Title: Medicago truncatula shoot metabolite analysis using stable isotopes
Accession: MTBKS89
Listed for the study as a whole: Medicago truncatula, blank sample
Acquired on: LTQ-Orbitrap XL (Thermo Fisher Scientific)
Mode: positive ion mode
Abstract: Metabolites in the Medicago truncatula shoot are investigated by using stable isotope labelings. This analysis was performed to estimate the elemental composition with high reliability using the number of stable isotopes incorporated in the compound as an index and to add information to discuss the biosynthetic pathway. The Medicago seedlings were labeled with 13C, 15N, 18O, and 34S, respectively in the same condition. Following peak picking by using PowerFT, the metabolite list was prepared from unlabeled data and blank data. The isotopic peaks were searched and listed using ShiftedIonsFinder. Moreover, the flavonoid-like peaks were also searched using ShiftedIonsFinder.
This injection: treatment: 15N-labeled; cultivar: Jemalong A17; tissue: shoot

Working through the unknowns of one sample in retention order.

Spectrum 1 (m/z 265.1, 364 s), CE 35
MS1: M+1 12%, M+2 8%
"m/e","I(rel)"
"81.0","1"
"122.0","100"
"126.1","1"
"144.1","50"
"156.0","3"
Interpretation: Best ion formula, uncertain: C12H17N4OS+. The call may need more than this one scan. (p = 0.79).
Structure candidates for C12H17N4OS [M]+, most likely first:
- Thiamine, Cc1ncc(C[n+]2csc(CCO)c2C)c(N)n1 (0.55)
- Cc1ncc(C[n+]2csc(C)c2CCO)c(N)n1 (0.04)
- not listed (0.41)

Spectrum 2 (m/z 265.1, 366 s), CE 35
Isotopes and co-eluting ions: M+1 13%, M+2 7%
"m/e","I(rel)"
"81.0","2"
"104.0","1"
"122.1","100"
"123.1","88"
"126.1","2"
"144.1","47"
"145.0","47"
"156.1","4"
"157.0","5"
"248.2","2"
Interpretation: Best ion formula, uncertain: C12H17N4OS+. The call may need more than this one scan.

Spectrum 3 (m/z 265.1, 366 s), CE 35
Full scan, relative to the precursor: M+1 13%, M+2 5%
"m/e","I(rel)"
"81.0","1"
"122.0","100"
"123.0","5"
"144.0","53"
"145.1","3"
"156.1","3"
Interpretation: Best ion formula, uncertain: C12H17N4OS+. The call may need more than this one scan.

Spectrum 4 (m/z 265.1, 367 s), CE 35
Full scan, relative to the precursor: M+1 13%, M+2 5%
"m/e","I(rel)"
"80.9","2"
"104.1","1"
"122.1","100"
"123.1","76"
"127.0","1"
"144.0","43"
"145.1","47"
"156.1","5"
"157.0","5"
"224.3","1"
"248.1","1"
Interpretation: Best ion formula, uncertain: C12H17N4OS+. The call may need more than this one scan.

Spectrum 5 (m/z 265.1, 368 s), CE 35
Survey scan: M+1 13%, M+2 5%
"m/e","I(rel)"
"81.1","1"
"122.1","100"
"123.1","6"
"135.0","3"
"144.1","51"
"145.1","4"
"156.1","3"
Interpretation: Best ion formula, uncertain: C12H17N4OS+. The call may need more than this one scan. (p = 0.81).
Structure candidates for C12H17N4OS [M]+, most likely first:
- Thiamine, Cc1ncc(C[n+]2csc(CCO)c2C)c(N)n1 (0.55)
- Cc1ncc(C[n+]2csc(C)c2CCO)c(N)n1 (0.04)
- not listed (0.41)

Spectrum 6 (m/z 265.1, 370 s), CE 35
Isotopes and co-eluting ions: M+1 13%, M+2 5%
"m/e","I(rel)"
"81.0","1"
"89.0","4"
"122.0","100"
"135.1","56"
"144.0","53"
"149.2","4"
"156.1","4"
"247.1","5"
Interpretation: Best ion formula, uncertain: C12H17N4OS+. The call may need more than this one scan. (p = 0.81).
Structure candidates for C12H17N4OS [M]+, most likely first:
- Thiamine, Cc1ncc(C[n+]2csc(CCO)c2C)c(N)n1 (0.55)
- Cc1ncc(C[n+]2csc(C)c2CCO)c(N)n1 (0.04)
- not listed (0.41)

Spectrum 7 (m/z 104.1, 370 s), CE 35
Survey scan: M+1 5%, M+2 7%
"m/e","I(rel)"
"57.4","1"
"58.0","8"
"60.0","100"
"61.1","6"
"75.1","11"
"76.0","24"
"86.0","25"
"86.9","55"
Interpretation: Best ion formula, uncertain: C5H14NO+. The call may need more than this one scan.

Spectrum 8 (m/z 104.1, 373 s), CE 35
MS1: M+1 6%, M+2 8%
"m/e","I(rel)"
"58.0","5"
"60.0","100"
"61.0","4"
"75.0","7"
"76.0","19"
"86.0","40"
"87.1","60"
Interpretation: Best ion formula, uncertain: C5H14NO+. The call may need more than this one scan.

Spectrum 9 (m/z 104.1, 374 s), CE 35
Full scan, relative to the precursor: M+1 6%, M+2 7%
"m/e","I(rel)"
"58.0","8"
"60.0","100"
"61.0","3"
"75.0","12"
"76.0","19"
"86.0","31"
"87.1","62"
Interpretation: Best ion formula, uncertain: C5H14NO+. The call may need more than this one scan.

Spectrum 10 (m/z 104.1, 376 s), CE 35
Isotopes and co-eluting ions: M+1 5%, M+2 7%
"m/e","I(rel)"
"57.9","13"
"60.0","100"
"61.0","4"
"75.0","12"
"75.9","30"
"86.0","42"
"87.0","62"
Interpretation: Best ion formula, uncertain: C5H14NO+. The call may need more than this one scan.

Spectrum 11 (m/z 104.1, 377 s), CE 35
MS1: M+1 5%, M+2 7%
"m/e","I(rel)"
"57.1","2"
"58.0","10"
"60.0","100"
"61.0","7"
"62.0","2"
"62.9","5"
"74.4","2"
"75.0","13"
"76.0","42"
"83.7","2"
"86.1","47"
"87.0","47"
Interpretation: Best ion formula, uncertain: C5H14NO+. The call may need more than this one scan.

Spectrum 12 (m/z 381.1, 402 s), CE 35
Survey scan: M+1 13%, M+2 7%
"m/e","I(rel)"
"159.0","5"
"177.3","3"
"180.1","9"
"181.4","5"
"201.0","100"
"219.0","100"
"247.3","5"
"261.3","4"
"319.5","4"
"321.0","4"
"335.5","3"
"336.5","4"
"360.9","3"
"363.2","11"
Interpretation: Best ion formula, uncertain: C15H18NaO10+. The call may need more than this one scan.

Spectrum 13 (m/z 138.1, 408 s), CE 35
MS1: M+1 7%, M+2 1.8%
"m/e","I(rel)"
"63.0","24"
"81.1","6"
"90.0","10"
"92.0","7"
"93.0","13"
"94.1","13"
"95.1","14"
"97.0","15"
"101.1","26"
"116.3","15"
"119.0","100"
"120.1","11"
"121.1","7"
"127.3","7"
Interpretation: Best ion formula, uncertain: C7H8NO2+. The call may need more than this one scan.

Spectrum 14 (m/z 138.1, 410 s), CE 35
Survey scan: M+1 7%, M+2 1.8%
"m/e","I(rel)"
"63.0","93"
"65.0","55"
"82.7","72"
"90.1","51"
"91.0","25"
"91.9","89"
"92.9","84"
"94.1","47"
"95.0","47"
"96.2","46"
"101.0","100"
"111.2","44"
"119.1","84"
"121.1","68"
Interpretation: Best ion formula, uncertain: C7H8NO2+. The call may need more than this one scan.

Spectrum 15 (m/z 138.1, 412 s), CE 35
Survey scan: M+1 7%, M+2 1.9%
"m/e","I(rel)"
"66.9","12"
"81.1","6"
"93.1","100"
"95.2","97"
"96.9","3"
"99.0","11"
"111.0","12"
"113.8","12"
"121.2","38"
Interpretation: Best ion formula, uncertain: C7H8NO2+. The call may need more than this one scan.
